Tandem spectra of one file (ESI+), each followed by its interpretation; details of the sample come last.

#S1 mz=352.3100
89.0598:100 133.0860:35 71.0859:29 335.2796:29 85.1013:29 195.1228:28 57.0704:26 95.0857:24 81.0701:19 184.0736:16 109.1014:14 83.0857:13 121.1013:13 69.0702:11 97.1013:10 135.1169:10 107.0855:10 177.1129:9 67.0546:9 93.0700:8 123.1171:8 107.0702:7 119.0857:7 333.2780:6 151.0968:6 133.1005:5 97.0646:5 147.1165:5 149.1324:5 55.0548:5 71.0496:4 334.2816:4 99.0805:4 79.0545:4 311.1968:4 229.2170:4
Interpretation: By mass alone: 95.0857 C7H11+, 89.0598 C4H9O2+, 85.1013 C6H13+, 71.0859 C5H11+, 57.0704 C4H9+. It comes off at 5.3 min.

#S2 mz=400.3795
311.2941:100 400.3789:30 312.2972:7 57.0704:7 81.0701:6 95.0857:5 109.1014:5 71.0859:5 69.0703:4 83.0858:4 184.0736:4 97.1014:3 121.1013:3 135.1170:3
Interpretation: Assigned ions: 311.2941 C20H39O2+, 95.0857 C7H11+, 81.0701 C6H9+, 57.0704 C4H9+. Ion C24H50NO3+, likely [M]+ of C24H50NO3; structure open. It comes off at 5.3 min.
Candidates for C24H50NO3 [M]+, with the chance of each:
0.49 2-hydroxyethyl-dimethyl-(2-octadecanoyloxyethyl)azanium, CCCCCCCCCCCCCCCCCC(=O)OCC[N+](C)(C)CCO
0.51 not listed

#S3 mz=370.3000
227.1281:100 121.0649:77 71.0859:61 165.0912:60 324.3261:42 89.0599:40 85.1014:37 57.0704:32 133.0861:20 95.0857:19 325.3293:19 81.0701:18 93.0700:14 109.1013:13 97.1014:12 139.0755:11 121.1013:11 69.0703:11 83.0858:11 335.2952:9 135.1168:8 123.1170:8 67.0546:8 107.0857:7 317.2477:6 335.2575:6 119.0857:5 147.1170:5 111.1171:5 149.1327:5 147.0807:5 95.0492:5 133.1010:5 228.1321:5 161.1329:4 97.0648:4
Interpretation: By mass alone: 95.0857 C7H11+, 89.0599 C4H9O2+, 85.1014 C6H13+, 71.0859 C5H11+, 57.0704 C4H9+. It comes off at 5.4 min.

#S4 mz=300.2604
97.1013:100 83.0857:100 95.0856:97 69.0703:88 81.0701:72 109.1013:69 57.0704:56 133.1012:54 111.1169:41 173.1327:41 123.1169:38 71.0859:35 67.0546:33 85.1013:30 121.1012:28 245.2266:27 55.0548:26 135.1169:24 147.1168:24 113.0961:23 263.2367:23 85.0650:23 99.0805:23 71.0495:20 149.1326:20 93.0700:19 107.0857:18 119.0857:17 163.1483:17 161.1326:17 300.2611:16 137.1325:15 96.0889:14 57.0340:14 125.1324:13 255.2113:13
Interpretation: Tentative composition C18H35O3+. What was isolated is the M+1 isotope of that ion. It comes off at 5.4 min.

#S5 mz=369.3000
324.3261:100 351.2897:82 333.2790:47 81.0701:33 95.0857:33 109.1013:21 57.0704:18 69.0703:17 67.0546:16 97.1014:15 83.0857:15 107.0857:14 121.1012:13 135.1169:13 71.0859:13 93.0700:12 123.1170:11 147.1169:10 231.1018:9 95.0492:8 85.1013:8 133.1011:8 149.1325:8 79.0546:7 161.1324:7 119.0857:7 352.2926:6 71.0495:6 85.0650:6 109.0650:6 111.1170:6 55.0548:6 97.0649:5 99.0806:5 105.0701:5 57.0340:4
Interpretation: Peaks explained: 351.2897 C22H39O3+, 333.2790 C22H37O2+, 109.1013 C8H13+, 95.0857 C7H11+, 81.0701 C6H9+, 57.0704 C4H9+. The ion is C22H41O4+. It comes off at 5.5 min.

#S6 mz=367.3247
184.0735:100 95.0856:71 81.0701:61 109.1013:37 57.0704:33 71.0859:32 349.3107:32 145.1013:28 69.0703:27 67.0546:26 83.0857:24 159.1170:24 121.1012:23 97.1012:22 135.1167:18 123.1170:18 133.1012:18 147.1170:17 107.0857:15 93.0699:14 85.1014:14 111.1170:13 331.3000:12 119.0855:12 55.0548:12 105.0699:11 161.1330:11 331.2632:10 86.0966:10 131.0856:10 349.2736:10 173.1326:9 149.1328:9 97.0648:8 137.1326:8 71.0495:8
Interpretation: By mass alone: 109.1013 C8H13+, 95.0856 C7H11+, 81.0701 C6H9+, 71.0859 C5H11+, 57.0704 C4H9+. It comes off at 5.5 min.

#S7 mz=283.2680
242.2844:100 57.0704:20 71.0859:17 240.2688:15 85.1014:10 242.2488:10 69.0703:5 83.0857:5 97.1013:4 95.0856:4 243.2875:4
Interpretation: By mass alone: 71.0859 C5H11+, 69.0703 C5H9+, 57.0704 C4H9+. It comes off at 5.5 min.

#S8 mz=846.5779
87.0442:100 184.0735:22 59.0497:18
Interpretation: By mass alone: 87.0442 C4H7O2+, 59.0497 C3H7O+. It comes off at 5.5 min.

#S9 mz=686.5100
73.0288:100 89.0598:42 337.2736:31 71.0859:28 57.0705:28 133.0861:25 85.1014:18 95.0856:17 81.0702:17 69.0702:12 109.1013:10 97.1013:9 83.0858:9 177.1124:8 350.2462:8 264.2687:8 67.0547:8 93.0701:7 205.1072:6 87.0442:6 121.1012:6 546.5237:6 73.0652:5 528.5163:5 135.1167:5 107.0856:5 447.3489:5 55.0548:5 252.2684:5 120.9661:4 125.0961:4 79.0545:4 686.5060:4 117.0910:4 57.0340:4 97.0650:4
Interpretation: Ion C34H72NO12+, likely [M+NH4]+ of C34H68O12; structure open. A better scan would help confirm this. It comes off at 5.6 min.
Candidates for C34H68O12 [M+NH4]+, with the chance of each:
0.12 CCCCCCCCCCCCCOCCOCCOCCOCCOCCOCCOCCOCCOCCOCCC(=O)O
0.09 CCCCCCCCCCCCCOCCOCCOCCOCCOCCOCCOCCOCCOCCOCCOC=O (in silico)
0.79 not listed

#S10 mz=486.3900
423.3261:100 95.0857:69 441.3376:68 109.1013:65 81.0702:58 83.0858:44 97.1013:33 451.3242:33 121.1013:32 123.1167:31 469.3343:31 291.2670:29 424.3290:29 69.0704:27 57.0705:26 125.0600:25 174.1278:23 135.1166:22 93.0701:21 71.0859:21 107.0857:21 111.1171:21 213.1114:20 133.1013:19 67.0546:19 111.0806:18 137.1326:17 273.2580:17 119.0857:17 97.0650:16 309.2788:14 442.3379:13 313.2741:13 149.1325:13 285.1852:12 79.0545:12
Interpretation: By mass alone: 109.1013 C8H13+, 97.1013 C7H13+, 95.0857 C7H11+, 83.0858 C6H11+, 81.0702 C6H9+. It comes off at 5.7 min.

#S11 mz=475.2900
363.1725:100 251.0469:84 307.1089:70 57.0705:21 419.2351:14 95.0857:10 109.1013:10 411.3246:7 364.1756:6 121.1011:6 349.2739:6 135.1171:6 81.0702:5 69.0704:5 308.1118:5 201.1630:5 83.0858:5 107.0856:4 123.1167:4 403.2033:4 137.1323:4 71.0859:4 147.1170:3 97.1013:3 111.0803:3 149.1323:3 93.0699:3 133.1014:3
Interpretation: By mass alone: 135.1171 C10H15+, 109.1013 C8H13+, 95.0857 C7H11+, 81.0702 C6H9+, 57.0705 C4H9+. It comes off at 5.8 min.

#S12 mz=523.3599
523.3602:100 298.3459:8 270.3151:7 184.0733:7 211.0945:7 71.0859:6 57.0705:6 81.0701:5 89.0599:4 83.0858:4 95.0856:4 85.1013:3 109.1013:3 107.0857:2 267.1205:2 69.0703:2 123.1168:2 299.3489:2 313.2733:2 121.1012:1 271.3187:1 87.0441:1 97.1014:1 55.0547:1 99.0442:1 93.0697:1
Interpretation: By mass alone: 89.0599 C4H9O2+, 83.0858 C6H11+, 81.0701 C6H9+, 71.0859 C5H11+, 57.0705 C4H9+. It comes off at 5.8 min.

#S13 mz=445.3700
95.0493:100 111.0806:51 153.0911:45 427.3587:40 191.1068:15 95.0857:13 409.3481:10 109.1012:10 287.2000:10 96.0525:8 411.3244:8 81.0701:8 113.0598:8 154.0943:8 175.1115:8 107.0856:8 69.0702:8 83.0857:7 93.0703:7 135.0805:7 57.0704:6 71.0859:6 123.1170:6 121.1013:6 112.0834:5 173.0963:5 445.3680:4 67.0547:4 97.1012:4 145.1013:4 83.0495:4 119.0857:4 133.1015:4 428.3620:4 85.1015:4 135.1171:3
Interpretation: Peaks explained: 153.0911 C9H13O2+, 111.0806 C7H11O+, 95.0493 C6H7O+. Ion C29H49O3+, likely [M+H]+ of C29H48O3; structure open. It comes off at 5.8 min.

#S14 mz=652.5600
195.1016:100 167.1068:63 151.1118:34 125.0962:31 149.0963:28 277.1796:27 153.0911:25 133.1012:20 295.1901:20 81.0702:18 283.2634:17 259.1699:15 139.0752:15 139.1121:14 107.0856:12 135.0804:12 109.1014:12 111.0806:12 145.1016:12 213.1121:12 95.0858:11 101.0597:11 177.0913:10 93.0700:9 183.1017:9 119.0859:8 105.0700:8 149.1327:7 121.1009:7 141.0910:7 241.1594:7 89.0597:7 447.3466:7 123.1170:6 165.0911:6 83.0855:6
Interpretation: By mass alone: 145.1016 C11H13+, 109.1014 C8H13+, 107.0856 C8H11+, 95.0858 C7H11+, 81.0702 C6H9+. It comes off at 5.9 min.

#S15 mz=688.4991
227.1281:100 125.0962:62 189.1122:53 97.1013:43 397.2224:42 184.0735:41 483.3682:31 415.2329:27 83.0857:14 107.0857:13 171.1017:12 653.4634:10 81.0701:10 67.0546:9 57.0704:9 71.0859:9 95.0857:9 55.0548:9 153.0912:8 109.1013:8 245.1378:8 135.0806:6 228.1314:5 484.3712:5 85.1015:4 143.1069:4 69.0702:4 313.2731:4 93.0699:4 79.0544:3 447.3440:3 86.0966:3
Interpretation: Tentative formulas, best first: C37H70NO10+ (score 0.41, explains 93%). Neutral losses: H2O + NH3 to 653.4634. By mass alone: 107.0857 C8H11+, 97.1013 C7H13+, 83.0857 C6H11+, 81.0701 C6H9+, 67.0546 C5H7+. It comes off at 5.9 min.

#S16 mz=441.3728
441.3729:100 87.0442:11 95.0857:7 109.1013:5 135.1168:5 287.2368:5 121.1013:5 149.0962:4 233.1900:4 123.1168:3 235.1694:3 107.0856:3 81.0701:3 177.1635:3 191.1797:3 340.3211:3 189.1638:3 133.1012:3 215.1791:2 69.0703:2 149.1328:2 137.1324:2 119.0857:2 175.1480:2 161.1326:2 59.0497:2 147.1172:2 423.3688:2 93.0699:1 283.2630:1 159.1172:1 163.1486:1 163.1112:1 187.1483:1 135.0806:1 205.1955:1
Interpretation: [M+H]+ of C30H48O2; probably 11-oxo-alpha-amyrin, CC1CCC2(C)CCC3(C)C(=CC(=O)C4C5(C)CCC(O)C(C)(C)C5CCC43C)C2C1C or a near isomer. It comes off at 6.0 min.
Candidates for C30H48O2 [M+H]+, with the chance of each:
0.28 11-oxo-beta-amyrin, CC1(C)CCC2(C)CCC3(C)C(=CC(=O)C4C5(C)CCC(O)C(C)(C)C5CCC43C)C2C1
0.17 11-oxo-alpha-amyrin, CC1CCC2(C)CCC3(C)C(=CC(=O)C4C5(C)CCC(O)C(C)(C)C5CCC43C)C2C1C
0.55 not listed

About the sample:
Sample origin: Homo sapiens
Mass spectrometer: Q Exactive
Preparation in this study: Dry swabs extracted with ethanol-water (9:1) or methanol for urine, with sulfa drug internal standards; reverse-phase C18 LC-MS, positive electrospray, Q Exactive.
Run details: method: C18 positive ESI, Q Exactive; material: vagina; clinical group: healthy; extract: ethanol-water (9:1)
Data set: Amerindians UrbanizationGradient
Keywords: feces, urine, skin, urban
